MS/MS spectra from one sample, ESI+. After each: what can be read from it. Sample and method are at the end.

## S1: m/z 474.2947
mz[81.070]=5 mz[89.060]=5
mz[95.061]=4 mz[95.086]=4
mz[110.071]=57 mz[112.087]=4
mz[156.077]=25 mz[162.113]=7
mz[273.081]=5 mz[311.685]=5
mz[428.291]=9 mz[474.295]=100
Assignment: C24H41N3NaO5+; most likely C24H41N3O5 as [M+Na]+. No structure assigned. Class: Carboxylic acids and derivatives. Another ion of the same compound would help confirm this. (p = 0.86). Retention 4.0 min.
Annotated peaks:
  m/z 474.295 C24H41N3NaO5+ precursor
  m/z 162.113 C7H16NO3+
  m/z 156.077 C6H10N3O2+
  m/z 112.087 C5H10N3+
  m/z 110.071 C5H8N3+
  m/z 95.086 C7H11+
  m/z 95.061 C5H7N2+
  m/z 81.070 C6H9+

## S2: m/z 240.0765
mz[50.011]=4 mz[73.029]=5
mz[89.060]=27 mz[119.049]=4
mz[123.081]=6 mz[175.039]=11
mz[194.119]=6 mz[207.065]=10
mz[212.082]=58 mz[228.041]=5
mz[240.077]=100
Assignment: Ion formula probably C13H10N3O2+. A better scan would help confirm this. Retention 3.9 min.

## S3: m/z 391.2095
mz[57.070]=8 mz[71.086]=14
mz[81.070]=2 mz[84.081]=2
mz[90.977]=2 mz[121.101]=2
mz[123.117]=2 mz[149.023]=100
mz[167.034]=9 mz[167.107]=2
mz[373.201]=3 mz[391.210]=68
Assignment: C20H32NaO6+; most likely C20H32O6 as [M+Na]+. No structure assigned. A better scan would help confirm this. (p = 0.91). Retention 4.0 min.
Annotated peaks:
  m/z 391.210 C20H32NaO6+ precursor
  m/z 167.034 C8H7O4+
  m/z 149.023 C8H5O3+
  m/z 71.086 C5H11+
  m/z 57.070 C4H9+

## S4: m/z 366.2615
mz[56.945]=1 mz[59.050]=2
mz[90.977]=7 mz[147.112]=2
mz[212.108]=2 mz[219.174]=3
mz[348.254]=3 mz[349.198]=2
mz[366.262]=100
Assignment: Ion formula probably C19H37NNaO4+. A better scan would help confirm this. Retention 3.9 min.

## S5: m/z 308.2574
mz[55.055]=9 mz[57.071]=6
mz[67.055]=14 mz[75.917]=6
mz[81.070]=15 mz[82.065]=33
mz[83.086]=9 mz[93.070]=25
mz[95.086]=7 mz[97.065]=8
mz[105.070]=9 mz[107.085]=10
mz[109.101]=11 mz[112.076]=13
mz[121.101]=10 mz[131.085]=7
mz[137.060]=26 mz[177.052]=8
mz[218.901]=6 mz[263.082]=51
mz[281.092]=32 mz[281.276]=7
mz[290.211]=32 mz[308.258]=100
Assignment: Ion formula probably C19H34NO2+. (p = 0.56). Retention 3.9 min.
Annotated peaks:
  m/z 308.258 C19H34NO2+ precursor
  m/z 137.060 C8H9O2+ (C11H25N lost)
  m/z 131.085 C10H11+ (C9H23NO2 lost)
  m/z 121.101 C9H13+ (C10H21NO2 lost)
  m/z 112.076 C6H10NO+ (C13H24O lost)
  m/z 109.101 C8H13+ (C11H21NO2 lost)
  m/z 107.085 C8H11+
  m/z 105.070 C8H9+
  m/z 97.065 C6H9O+
  m/z 95.086 C7H11+
  m/z 93.070 C7H9+
  m/z 83.086 C6H11+
  m/z 82.065 C5H8N+
  m/z 81.070 C6H9+
  m/z 67.055 C5H7+
  m/z 57.071 C4H9+
  m/z 55.055 C4H7+

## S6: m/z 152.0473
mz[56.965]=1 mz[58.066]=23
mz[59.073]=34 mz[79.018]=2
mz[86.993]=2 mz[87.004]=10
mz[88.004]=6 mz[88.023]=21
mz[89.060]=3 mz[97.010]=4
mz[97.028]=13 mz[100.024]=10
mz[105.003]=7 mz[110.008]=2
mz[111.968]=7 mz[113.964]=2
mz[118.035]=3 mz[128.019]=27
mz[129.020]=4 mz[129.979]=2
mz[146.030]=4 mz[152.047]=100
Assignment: Ion formula probably C6H11KNO+. Another ion of the same compound would help confirm this. Retention 4.0 min.

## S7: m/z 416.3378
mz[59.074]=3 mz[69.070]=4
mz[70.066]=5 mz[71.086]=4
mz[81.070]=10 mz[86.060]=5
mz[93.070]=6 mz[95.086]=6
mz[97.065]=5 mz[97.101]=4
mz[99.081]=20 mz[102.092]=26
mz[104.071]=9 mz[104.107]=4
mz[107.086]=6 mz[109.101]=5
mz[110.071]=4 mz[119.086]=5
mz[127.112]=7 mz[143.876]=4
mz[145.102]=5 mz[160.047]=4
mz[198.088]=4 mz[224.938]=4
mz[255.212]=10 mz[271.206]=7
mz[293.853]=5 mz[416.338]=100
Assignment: Ion formula probably C23H46NO5+. A better scan would help confirm this. (p = 0.78). Retention 4.0 min.
Annotated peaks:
  m/z 416.338 C23H46NO5+ precursor
  m/z 198.088 C10H14O4+•
  m/z 145.102 C11H13+
  m/z 127.112 C8H15O+
  m/z 119.086 C9H11+
  m/z 109.101 C8H13+
  m/z 107.086 C8H11+
  m/z 104.107 C5H14NO+
  m/z 104.071 C4H10NO2+
  m/z 102.092 C5H12NO+
  m/z 99.081 C6H11O+
  m/z 97.101 C7H13+
  m/z 97.065 C6H9O+
  m/z 95.086 C7H11+
  m/z 93.070 C7H9+
  m/z 86.060 C4H8NO+
  m/z 81.070 C6H9+
  m/z 71.086 C5H11+
  m/z 70.066 C4H8N+
  m/z 69.070 C5H9+

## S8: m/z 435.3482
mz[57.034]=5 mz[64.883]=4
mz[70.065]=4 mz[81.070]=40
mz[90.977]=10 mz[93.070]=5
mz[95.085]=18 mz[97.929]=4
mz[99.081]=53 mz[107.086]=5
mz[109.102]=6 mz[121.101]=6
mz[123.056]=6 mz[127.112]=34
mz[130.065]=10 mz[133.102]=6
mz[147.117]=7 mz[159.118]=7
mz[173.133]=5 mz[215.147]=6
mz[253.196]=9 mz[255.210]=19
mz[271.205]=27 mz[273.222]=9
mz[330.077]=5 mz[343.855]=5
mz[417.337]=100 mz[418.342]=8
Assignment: C27H47O4+; most likely C27H46O4 as [M+H]+. No structure assigned. Class: Steroids and steroid derivatives. (p = 0.80). Retention 4.1 min.
Annotated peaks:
  m/z 417.337 C27H45O3+ (H2O lost)
  m/z 273.222 C19H29O+ (C8H18O3 lost)
  m/z 173.133 C13H17+
  m/z 159.118 C12H15+
  m/z 147.117 C11H15+
  m/z 133.102 C10H13+
  m/z 127.112 C8H15O+
  m/z 121.101 C9H13+
  m/z 109.102 C8H13+
  m/z 107.086 C8H11+
  m/z 99.081 C6H11O+
  m/z 95.085 C7H11+
  m/z 93.070 C7H9+
  m/z 81.070 C6H9+
  m/z 57.034 C3H5O+

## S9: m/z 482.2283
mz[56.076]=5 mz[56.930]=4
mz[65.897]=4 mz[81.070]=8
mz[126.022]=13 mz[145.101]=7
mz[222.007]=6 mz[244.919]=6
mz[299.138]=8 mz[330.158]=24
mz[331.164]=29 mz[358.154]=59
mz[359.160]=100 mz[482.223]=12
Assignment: C26H32N3O6+; most likely C26H31N3O6 as [M+H]+. No structure assigned. Class: Tetrapyrroles and derivatives. A better scan would help confirm this. (p = 0.73). Retention 4.1 min.
Annotated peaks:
  m/z 359.160 C19H23N2O5+ (C7H9NO lost)
  m/z 358.154 C19H22N2O5+•
  m/z 331.164 C18H23N2O4+ (C8H9NO2 lost)
  m/z 330.158 C18H22N2O4+•
  m/z 299.138 C17H19N2O3+ (C9H13NO3 lost)
  m/z 145.101 C11H13+
  m/z 81.070 C6H9+

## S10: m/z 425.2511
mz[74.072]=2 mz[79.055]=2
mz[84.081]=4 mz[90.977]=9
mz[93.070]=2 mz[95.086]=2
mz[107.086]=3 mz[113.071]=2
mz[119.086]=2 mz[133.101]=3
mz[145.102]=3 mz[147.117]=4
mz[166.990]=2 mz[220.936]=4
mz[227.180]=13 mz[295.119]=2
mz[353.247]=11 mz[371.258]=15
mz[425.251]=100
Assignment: Small ions: 147.117 C11H15+, 145.102 C11H13+, 133.101 C10H13+, 119.086 C9H11+, 113.071 C5H9N2O+, 107.086 C8H11+, 95.086 C7H11+, 93.070 C7H9+, 84.081 C5H10N+, 79.055 C6H7+, 74.072 C2H8N3+. Retention 4.1 min.

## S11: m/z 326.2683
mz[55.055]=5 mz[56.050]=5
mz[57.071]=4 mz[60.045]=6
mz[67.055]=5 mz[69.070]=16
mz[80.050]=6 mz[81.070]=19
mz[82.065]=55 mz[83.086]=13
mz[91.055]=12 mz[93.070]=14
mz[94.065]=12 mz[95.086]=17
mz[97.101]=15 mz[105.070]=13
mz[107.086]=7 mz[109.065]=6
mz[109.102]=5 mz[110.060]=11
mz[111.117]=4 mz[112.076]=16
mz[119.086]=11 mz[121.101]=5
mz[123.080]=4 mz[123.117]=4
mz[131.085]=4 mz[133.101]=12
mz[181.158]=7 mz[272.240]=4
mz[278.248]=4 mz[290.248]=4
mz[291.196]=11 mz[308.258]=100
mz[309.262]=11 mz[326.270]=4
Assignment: A weak lead: SPB 19:3;O3, C19H35NO3, [M+H]+. (p = 0.74). Retention 3.9 min.
Annotated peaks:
  m/z 326.270 C19H36NO3+ precursor
  m/z 308.258 C19H34NO2+ (H2O lost)
  m/z 290.248 C19H32NO+ (2 H2O lost)
  m/z 181.158 C12H21O+ (C7H15NO2 lost)
  m/z 133.101 C10H13+ (C9H23NO3 lost)
  m/z 131.085 C10H11+ (C9H25NO3 lost)
  m/z 123.117 C9H15+
  m/z 121.101 C9H13+
  m/z 119.086 C9H11+
  m/z 112.076 C6H10NO+
  m/z 110.060 C6H8NO+
  m/z 109.102 C8H13+
  m/z 109.065 C7H9O+
  m/z 107.086 C8H11+
  m/z 105.070 C8H9+
  m/z 97.101 C7H13+
  m/z 95.086 C7H11+
  m/z 94.065 C6H8N+
  m/z 93.070 C7H9+
  m/z 91.055 C7H7+
  m/z 83.086 C6H11+
  m/z 82.065 C5H8N+
  m/z 81.070 C6H9+
  m/z 80.050 C5H6N+
  m/z 69.070 C5H9+
  m/z 67.055 C5H7+
  m/z 60.045 C2H6NO+
  m/z 57.071 C4H9+
  m/z 56.050 C3H6N+
  m/z 55.055 C4H7+

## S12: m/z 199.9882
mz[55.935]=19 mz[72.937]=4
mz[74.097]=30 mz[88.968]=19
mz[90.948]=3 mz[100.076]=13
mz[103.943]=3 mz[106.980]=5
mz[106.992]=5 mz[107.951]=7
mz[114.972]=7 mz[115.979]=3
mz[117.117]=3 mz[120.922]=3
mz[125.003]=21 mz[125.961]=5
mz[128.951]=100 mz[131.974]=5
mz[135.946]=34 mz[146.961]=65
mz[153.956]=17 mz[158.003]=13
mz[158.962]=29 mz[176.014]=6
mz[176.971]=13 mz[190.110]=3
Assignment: Likely inorganic or metal-containing ion. (p = 0.80). Retention 4.0 min.

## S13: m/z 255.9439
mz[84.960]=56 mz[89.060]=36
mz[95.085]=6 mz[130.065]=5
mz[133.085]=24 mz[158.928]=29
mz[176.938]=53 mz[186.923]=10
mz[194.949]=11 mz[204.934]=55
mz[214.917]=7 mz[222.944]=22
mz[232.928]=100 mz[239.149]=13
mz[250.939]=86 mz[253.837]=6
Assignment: Likely inorganic or metal-containing ion. (p = 0.80). Retention 4.0 min.

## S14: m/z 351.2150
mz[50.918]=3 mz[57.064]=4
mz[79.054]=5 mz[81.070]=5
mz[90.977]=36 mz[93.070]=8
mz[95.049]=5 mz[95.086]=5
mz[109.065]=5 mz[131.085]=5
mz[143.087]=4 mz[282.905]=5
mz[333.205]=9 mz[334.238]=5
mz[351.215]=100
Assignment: Ion formula probably C20H31O5+. A better scan would help confirm this. Retention 3.9 min.

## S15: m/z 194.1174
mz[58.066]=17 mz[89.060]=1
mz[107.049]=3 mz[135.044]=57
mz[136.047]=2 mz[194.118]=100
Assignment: Tentatively (4-carboxyphenyl)methyl-trimethylazanium, C[N+](C)(C)Cc1ccc(C(=O)O)cc1 (C11H16NO2, [M]+). (p = 0.58). Retention 4.1 min.
Structure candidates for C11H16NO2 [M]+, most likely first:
  (4-carboxyphenyl)methyl-trimethylazanium, C[N+](C)(C)Cc1ccc(C(=O)O)cc1 (0.58)
  (3-carboxyphenyl)methyl-trimethylazanium, C[N+](C)(C)Cc1cccc(C(=O)O)c1 (0.06)
  something else (0.36)
Annotated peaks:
  m/z 194.118 C11H16NO2+ precursor
  m/z 135.044 C8H7O2+ (C3H9N lost)
  m/z 107.049 C7H7O+ (C4H9NO lost)
  m/z 58.066 C3H8N+ (C8H8O2 lost)

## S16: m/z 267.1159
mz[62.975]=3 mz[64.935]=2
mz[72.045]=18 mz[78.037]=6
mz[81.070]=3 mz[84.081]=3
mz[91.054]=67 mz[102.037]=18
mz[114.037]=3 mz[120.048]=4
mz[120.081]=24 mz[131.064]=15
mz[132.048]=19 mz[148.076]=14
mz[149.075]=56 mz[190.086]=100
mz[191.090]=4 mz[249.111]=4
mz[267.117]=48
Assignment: Tentatively 3-[(2-phenylacetyl)amino]-N-(2-sulfanylethyl)propanamide, O=C(CCNC(=O)Cc1ccccc1)NCCS (C13H18N2O2S, [M+H]+). (p = 0.65). Retention 3.9 min.
Structure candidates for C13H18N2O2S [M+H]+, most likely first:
  3-[(2-phenylacetyl)amino]-N-(2-sulfanylethyl)propanamide, O=C(CCNC(=O)Cc1ccccc1)NCCS (0.65)
  something else (0.35)
Annotated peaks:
  m/z 267.117 C13H19N2O2S+ precursor
  m/z 190.086 C11H12NO2+ (C2H7NS lost)
  m/z 149.075 C5H13N2OS+ (C8H6O lost)
  m/z 148.076 C9H10NO+ (C4H9NOS lost)
  m/z 132.048 C5H10NOS+ (C8H9NO lost)
  m/z 131.064 C5H11N2S+ (C8H8O2 lost)
  m/z 120.081 C8H10N+ (C5H9NO2S lost)
  m/z 120.048 C4H10NOS+ (C9H9NO lost)
  m/z 102.037 C4H8NS+ (C9H11NO2 lost)
  m/z 91.054 C7H7+ (C6H12N2O2S lost)
  m/z 78.037 C2H8NS+ (C11H11NO2 lost)
  m/z 72.045 C3H6NO+ (C10H13NOS lost)
